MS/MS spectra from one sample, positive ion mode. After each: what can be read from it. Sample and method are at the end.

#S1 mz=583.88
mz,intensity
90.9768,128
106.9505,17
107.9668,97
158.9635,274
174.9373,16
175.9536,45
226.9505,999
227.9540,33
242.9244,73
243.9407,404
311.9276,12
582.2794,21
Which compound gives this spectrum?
Reads as inorganic or metal-containing ion. (p = 0.80). Eluted at 1269 s.

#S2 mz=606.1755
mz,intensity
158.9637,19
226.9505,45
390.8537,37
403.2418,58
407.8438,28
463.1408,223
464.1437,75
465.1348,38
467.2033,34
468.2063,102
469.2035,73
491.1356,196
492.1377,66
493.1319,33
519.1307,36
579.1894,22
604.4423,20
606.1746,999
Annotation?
No annotation. Eluted at 1266 s.

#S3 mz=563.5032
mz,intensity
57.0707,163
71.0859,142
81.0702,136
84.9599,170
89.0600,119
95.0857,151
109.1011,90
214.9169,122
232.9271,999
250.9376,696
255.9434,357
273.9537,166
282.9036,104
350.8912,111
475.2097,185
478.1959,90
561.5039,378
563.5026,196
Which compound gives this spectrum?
Fragments with one fitting formula: 109.1011 C8H13+, 95.0857 C7H11+, 89.0600 C4H9O2+, 81.0702 C6H9+, 71.0859 C5H11+, 57.0707 C4H9+. Eluted at 1286 s.

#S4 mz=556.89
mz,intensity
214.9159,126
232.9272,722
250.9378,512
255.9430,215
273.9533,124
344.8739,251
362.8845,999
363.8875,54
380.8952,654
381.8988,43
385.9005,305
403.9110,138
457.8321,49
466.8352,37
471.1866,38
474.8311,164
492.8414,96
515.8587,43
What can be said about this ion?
Reads as inorganic or metal-containing ion. (p = 0.80). Eluted at 1287 s.

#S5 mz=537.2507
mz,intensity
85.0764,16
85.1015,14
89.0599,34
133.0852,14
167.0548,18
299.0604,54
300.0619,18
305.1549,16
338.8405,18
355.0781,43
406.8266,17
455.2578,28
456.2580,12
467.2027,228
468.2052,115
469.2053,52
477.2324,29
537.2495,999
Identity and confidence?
Fragments with one fitting formula: 89.0599 C4H9O2+, 85.1015 C6H13+, 85.0764 C4H9N2+. Eluted at 1279 s.

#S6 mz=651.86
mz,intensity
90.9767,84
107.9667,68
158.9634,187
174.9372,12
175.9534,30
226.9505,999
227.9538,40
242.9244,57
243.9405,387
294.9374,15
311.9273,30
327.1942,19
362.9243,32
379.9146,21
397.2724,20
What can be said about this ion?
Reads as inorganic or metal-containing ion. (p = 0.80). Eluted at 1269 s.

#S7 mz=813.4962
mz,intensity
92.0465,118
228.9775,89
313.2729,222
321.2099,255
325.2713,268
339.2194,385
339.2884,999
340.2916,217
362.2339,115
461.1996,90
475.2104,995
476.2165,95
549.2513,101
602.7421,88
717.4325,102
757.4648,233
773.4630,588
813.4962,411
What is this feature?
No confident match or formula. Eluted at 1294 s.

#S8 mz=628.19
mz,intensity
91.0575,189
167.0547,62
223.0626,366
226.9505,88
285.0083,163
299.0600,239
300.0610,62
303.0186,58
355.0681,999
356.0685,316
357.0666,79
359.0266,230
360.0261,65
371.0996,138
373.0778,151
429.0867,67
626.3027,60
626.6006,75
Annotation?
Reads as siloxane background ion. (p = 0.95). Eluted at 1265 s.

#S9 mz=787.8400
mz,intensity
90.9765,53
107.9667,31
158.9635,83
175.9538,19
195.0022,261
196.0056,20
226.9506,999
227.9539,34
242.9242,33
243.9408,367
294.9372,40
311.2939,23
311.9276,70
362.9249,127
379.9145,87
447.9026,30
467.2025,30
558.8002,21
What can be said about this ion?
Probably not a sample metabolite as such: salt cluster ion, C10H10NO23Na12+. (p = 0.82). Eluted at 1266 s.

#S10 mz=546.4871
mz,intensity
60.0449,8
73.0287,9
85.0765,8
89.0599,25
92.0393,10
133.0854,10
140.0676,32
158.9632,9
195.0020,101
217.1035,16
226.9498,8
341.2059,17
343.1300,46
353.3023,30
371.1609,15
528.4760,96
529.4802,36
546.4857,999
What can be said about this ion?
Fragments with one fitting formula: 89.0599 C4H9O2+, 85.0765 C4H9N2+, 73.0287 C3H5O2+, 60.0449 C2H6NO+. Possible markers: 89.0599 (polyethylene glycol unit). Eluted at 1279 s.

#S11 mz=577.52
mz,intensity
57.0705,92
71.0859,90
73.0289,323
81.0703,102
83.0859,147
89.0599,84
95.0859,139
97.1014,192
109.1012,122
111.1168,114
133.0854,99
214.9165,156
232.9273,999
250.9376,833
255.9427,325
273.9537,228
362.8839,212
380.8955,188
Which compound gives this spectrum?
Fragments with one fitting formula: 111.1168 C8H15+, 109.1012 C8H13+, 97.1014 C7H13+, 95.0859 C7H11+, 89.0599 C4H9O2+, 83.0859 C6H11+, 81.0703 C6H9+, 73.0289 C3H5O2+, 71.0859 C5H11+, 57.0705 C4H9+. Eluted at 1289 s.

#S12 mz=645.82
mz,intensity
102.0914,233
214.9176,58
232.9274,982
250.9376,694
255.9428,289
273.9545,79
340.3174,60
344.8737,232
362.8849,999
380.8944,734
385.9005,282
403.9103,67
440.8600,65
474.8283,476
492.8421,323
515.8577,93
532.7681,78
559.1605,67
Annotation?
Reads as inorganic or metal-containing ion. (p = 0.80). Eluted at 1293 s.

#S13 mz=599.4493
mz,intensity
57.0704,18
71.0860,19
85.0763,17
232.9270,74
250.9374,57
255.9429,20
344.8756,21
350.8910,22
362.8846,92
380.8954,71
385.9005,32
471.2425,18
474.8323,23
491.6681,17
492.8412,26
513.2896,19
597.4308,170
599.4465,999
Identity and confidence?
Fragments with one fitting formula: 85.0763 C4H9N2+, 71.0860 C5H11+, 57.0704 C4H9+. Eluted at 1284 s.

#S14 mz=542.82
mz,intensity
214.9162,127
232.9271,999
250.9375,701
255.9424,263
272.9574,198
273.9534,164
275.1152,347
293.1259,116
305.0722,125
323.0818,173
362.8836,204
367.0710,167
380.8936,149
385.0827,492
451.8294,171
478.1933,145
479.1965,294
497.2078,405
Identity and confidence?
Reads as inorganic or metal-containing ion. (p = 0.80). Eluted at 1291 s.

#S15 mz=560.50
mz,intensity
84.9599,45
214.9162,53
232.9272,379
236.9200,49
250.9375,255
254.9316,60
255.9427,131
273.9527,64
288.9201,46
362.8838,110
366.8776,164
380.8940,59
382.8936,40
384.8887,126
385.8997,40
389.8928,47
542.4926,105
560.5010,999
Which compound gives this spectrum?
Reads as inorganic or metal-containing ion. (p = 0.80). Eluted at 1285 s.

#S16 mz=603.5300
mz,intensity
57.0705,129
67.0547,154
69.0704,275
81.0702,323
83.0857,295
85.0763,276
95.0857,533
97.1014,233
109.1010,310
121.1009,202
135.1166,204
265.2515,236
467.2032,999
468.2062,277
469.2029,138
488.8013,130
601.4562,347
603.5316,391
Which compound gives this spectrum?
Fragments with one fitting formula: 135.1166 C10H15+, 121.1009 C9H13+, 109.1010 C8H13+, 97.1014 C7H13+, 95.0857 C7H11+, 85.0763 C4H9N2+, 83.0857 C6H11+, 81.0702 C6H9+, 69.0704 C5H9+, 67.0547 C5H7+, 57.0705 C4H9+. Eluted at 1282 s.

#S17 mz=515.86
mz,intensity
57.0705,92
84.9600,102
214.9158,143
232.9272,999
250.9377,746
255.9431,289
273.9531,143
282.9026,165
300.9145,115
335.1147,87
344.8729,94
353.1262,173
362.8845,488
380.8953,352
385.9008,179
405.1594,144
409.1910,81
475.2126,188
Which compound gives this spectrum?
Reads as inorganic or metal-containing ion. (p = 0.80). Eluted at 1285 s.

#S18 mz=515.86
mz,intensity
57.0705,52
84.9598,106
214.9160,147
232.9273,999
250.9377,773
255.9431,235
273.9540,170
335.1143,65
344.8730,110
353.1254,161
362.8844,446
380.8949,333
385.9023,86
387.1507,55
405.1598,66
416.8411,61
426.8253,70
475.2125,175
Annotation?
Reads as inorganic or metal-containing ion. (p = 0.80). Eluted at 1292 s.

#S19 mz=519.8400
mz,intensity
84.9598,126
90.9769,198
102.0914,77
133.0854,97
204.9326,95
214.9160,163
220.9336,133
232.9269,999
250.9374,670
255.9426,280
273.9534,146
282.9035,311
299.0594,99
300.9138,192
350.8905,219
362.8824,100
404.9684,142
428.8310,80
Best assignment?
Reads as inorganic or metal-containing ion. (p = 0.80). Eluted at 1292 s.

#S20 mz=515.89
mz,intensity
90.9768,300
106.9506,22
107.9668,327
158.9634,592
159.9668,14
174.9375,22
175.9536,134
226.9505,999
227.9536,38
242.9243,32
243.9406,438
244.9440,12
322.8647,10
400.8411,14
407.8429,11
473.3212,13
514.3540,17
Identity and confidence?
Reads as inorganic or metal-containing ion. (p = 0.80). Eluted at 1263 s.

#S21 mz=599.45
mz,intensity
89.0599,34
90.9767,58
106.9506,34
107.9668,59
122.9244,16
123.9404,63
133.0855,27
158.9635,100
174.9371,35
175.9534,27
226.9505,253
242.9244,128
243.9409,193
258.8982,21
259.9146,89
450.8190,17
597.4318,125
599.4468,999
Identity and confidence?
Fragments with one fitting formula: 89.0599 C4H9O2+. Eluted at 1275 s.

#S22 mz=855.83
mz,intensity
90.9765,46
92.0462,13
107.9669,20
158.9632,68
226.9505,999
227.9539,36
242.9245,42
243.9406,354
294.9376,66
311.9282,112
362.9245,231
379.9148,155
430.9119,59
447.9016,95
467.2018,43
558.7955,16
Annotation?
Probably not a sample metabolite as such: salt cluster ion, C11H11NO25Na13+. (p = 0.68). Eluted at 1267 s.

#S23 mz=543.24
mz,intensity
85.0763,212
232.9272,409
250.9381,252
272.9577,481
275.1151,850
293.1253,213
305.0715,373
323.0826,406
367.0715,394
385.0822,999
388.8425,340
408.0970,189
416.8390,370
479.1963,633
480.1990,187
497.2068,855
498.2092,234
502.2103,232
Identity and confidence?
Fragments with one fitting formula: 85.0763 C4H9N2+. Eluted at 1284 s.

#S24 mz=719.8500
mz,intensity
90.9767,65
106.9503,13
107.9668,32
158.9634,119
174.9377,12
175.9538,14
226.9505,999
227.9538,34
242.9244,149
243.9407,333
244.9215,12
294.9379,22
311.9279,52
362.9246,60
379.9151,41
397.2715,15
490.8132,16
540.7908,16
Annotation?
Probably not a sample metabolite as such: salt cluster ion, C9H9NO21Na11+. (p = 0.83). Eluted at 1271 s.

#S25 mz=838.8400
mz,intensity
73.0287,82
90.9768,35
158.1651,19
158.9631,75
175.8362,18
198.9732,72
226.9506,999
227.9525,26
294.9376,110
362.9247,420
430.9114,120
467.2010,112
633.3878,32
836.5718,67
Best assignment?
Probably not a sample metabolite as such: salt cluster ion, C12H8O20F6Na11+. (p = 0.89). Eluted at 1279 s.

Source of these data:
Sample origin: Nostoc punctiforme
Instrument: Q Exactive
Preparation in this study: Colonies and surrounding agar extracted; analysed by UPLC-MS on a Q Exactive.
Strain: ATCC 29133 (PCC 73102)
Extract: colony and surrounding agar
Genotype: pks2 knockout
Dataset: Nostoc punctiforme ATCC 29133
